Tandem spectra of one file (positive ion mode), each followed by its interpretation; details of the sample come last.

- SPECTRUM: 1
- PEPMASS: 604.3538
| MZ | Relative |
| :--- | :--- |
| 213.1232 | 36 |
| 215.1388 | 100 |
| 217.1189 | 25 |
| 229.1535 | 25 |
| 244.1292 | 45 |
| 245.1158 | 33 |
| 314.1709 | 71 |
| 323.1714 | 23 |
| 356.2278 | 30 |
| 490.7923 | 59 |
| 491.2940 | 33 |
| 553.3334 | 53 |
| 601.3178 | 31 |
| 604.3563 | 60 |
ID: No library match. No formula scored well. Observed at 277 s.

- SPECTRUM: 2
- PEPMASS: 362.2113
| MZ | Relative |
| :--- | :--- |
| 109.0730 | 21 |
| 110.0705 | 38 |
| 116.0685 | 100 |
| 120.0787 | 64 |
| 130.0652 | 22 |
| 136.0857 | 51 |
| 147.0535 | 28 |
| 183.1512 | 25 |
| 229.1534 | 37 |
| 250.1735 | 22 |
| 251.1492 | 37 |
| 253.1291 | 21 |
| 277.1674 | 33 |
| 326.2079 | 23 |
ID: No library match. No formula scored well. By mass alone: 116.0685 C5H10NO2+. Observed at 350 s.

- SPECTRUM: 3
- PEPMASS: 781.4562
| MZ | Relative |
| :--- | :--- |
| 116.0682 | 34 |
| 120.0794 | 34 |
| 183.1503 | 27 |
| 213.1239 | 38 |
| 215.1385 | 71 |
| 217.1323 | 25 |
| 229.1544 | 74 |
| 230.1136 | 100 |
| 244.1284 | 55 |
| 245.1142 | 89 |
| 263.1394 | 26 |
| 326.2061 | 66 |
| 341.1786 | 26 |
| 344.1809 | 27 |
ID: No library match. No formula scored well. By mass alone: 116.0682 C5H10NO2+. Observed at 363 s.

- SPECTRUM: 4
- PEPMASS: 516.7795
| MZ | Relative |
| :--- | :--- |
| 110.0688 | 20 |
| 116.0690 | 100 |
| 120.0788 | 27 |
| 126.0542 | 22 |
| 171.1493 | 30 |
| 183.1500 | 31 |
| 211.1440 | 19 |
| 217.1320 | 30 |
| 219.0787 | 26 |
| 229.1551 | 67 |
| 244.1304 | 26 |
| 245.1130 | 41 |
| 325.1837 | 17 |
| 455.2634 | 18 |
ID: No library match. No formula scored well. By mass alone: 171.1493 C9H19N2O+, 116.0690 C5H10NO2+. Observed at 375 s.

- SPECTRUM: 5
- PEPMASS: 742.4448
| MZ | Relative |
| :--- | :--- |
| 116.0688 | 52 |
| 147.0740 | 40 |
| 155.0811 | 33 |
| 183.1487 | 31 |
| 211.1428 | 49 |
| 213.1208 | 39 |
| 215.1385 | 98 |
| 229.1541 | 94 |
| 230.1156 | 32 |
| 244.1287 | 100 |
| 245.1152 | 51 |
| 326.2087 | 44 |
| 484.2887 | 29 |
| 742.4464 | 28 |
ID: Best ion formula, uncertain: C38H60N7O8+. The call may need more than this one scan. Confidence 0.57. Observed at 383 s.
Structure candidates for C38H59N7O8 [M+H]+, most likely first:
CCC(C)C(NC(=O)C(NC(=O)C1CCCN1C(=O)C(Cc1ccccc1)NC(=O)C1CCCN1C(=O)CN)C(C)CC)C(=O)NC(C(=O)O)C(C)C: 0.13
CCC(C)C(NC(=O)C1CCCN1C(=O)C(Cc1ccccc1)NC(=O)C1CCCN1C(=O)CN)C(=O)NC(CC(C)C)C(=O)NC(C(=O)O)C(C)C: 0.07
not listed: 0.80
Assigned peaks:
m/z 116.0688 C5H10NO2+
m/z 147.0740 C5H11N2O3+
m/z 155.0811 C7H11N2O2+
m/z 183.1487 C10H19N2O+
m/z 211.1428 C11H19N2O2+
m/z 213.1208 C10H17N2O3+
m/z 230.1156 C14H16NO2+
m/z 742.4464 precursor

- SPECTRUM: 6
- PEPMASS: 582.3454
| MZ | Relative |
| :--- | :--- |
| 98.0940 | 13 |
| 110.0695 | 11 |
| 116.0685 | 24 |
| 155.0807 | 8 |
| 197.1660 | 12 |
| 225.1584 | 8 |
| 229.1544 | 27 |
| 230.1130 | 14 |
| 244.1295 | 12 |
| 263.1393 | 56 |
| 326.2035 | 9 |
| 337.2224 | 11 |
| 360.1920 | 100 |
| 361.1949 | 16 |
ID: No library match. No formula scored well. By mass alone: 116.0685 C5H10NO2+, 98.0940 C6H12N+. Observed at 393 s.

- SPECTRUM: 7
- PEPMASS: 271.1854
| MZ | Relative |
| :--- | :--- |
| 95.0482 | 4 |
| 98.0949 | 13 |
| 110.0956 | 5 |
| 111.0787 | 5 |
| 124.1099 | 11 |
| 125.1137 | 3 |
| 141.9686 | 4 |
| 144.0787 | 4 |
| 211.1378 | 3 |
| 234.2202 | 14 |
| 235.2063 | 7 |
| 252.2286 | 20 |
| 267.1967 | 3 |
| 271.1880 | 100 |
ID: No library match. No formula scored well. Precursor loses HCl to 235.2063. By mass alone: 98.0949 C6H12N+. Observed at 446 s.

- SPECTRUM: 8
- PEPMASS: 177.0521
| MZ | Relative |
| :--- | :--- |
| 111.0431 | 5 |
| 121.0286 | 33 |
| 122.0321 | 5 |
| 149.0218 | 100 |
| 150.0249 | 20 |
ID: Likely formula C10H8O3 ([M+H]+, ion C10H9O3+). A better scan would help confirm this. Confidence 0.80. Observed at 467 s.
Assigned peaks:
m/z 111.0431 C6H7O2+ (C4H2O lost)
m/z 121.0286 C7H5O2+ (C3H4O lost)
m/z 149.0218 C8H5O3+ (C2H4 lost)

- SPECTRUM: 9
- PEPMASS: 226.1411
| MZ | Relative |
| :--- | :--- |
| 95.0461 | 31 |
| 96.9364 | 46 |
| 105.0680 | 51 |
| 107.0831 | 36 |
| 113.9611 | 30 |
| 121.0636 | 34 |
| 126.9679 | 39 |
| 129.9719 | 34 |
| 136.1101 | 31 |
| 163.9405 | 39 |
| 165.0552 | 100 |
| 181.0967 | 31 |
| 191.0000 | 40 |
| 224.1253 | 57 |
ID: Best ion formula, uncertain: C12H20NO3+. A better scan would help confirm this. Some main peaks are unassigned, so the spectrum may be mixed. Observed at 538 s.

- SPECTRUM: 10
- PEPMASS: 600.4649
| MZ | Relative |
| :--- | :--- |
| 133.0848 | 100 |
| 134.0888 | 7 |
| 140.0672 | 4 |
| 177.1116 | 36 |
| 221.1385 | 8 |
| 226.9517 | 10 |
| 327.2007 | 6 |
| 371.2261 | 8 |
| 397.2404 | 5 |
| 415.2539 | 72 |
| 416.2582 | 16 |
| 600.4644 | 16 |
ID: Tentatively Polidocanol, CCCCCCCCCCCCOCCOCCOCCOCCOCCOCCOCCOCCOCCO or a related isomer (C30H62O10, [M+NH4]+). Likely class: Organooxygen compounds. Confidence 0.69. Observed at 675 s.
Structure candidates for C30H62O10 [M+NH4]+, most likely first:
Polidocanol, CCCCCCCCCCCCOCCOCCOCCOCCOCCOCCOCCOCCOCCO: 0.69
not listed: 0.31
Assigned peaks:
m/z 133.0848 C6H13O3+
m/z 177.1116 C8H17O4+
m/z 371.2261 C16H35O9+
m/z 415.2539 C18H39O10+
m/z 600.4644 precursor

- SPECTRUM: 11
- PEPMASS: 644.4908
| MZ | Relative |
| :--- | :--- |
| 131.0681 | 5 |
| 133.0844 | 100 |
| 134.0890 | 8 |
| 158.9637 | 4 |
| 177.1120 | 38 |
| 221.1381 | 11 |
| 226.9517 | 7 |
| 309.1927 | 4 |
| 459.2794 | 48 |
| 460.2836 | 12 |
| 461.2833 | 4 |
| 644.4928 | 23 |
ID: Tentatively CCCCCCCCCCCCOCCOCCOCCOCCOCCOCCOCCOCCOCCOCCO or a related isomer (C32H66O11, [M+NH4]+). Likely class: Organooxygen compounds. Confidence 0.68. Observed at 676 s.
Structure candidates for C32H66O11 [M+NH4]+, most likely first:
CCCCCCCCCCCCOCCOCCOCCOCCOCCOCCOCCOCCOCCOCCO: 0.68
not listed: 0.32
Assigned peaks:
m/z 131.0681 C6H11O3+
m/z 133.0844 C6H13O3+
m/z 177.1120 C8H17O4+
m/z 221.1381 C10H21O5+
m/z 459.2794 C20H43O11+
m/z 644.4928 precursor

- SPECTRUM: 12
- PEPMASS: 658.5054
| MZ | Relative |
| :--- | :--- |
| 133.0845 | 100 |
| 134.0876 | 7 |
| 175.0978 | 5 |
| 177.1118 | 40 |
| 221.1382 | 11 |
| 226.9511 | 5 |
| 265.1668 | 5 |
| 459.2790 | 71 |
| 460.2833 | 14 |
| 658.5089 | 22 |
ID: Likely formula C33H68O11 ([M+NH4]+, ion C33H72NO11+). Confidence 0.88. Observed at 711 s.
Structure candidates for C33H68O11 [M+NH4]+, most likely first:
CCCCCCCCCCCC(C)OCCOCCOCCOCCOCCOCCOCCOCCOCCOCCO: 0.13
C13-Alcohol-10-ethoxylate, CCCCCCCCCCCCCOCCOCCOCCOCCOCCOCCOCCOCCOCCOCCO: 0.11
not listed: 0.76
Assigned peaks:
m/z 133.0845 C6H13O3+
m/z 177.1118 C8H17O4+
m/z 221.1382 C10H21O5+
m/z 459.2790 C20H43O11+
m/z 658.5089 precursor

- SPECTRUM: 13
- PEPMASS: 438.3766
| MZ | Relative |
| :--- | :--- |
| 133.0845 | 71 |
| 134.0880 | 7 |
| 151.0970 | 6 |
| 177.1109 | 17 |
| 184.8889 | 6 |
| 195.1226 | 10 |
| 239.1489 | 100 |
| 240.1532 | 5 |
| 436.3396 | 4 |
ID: Likely formula C23H48O6 ([M+NH4]+, ion C23H52NO6+). Observed at 717 s.

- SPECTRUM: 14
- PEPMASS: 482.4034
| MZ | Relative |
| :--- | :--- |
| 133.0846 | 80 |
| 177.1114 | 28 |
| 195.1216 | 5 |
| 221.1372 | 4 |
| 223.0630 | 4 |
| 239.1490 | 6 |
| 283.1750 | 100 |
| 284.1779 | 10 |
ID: Likely formula C25H52O7 ([M+NH4]+, ion C25H56NO7+). Likely class: Organooxygen compounds. Confidence 0.89. Observed at 720 s.
Structure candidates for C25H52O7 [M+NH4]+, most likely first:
CCCCCCCCCCCCCOCCOCCOCCOCCOCCOCCO: 0.24
CCCCCCCCCCCC(C)OCCOCCOCCOCCOCCOCCO (in silico): 0.08
not listed: 0.68
Assigned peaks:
m/z 195.1216 C8H19O5+
m/z 283.1750 C12H27O7+

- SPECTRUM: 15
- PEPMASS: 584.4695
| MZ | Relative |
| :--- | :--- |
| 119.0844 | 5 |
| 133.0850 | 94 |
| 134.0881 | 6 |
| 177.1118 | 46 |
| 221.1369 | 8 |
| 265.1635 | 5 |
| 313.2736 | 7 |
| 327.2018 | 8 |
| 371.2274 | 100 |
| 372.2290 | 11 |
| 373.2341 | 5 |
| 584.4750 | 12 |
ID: Best ion formula, uncertain: C30H66NO9+. Likely class: Organooxygen compounds. Confidence 0.66. Observed at 753 s.
Structure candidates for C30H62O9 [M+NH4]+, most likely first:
CCCCCCCCCCCCCCOCCOCCOCCOCCOCCOCCOCCOCCO: 0.47
not listed: 0.53
Assigned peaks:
m/z 119.0844 C9H11+
m/z 133.0850 C6H13O3+
m/z 177.1118 C8H17O4+
m/z 221.1369 C10H21O5+
m/z 265.1635 C12H25O6+
m/z 327.2018 C14H31O8+
m/z 371.2274 C16H35O9+

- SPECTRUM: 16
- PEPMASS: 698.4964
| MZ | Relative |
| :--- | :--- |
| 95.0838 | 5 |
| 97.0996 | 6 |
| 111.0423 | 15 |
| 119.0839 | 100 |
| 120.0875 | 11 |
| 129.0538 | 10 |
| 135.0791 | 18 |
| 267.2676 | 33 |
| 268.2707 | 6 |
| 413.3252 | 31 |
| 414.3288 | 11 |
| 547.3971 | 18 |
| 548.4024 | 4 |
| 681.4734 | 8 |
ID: Best ion formula, uncertain: C42H68NO7+. Confidence 0.85. Observed at 759 s.
Assigned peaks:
m/z 95.0838 C7H11+
m/z 97.0996 C7H13+
m/z 111.0423 C6H7O2+
m/z 119.0839 C9H11+
m/z 129.0538 C6H9O3+
m/z 135.0791 C9H11O+
m/z 267.2676 C18H35O+
m/z 547.3971 C33H55O6+
m/z 681.4734 C42H65O7+ (NH3 lost)

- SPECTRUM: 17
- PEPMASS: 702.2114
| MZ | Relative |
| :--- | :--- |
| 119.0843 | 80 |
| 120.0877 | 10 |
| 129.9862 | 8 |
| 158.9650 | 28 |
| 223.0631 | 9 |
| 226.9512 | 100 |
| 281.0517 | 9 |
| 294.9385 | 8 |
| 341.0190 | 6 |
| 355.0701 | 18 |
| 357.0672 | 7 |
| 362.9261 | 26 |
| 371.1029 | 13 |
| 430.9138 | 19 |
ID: Likely siloxane background ion. A better scan would help confirm this. Confidence 0.91. Observed at 883 s.

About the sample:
Organisms in the study include: Xenorhabdus, Photorhabdus
Instrument: impact
Preparation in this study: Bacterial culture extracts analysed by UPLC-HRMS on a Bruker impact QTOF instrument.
Study: Xenorhabdus Photorhabdus GoetheUni
Keywords: Xenorhabdus, Photorhabus
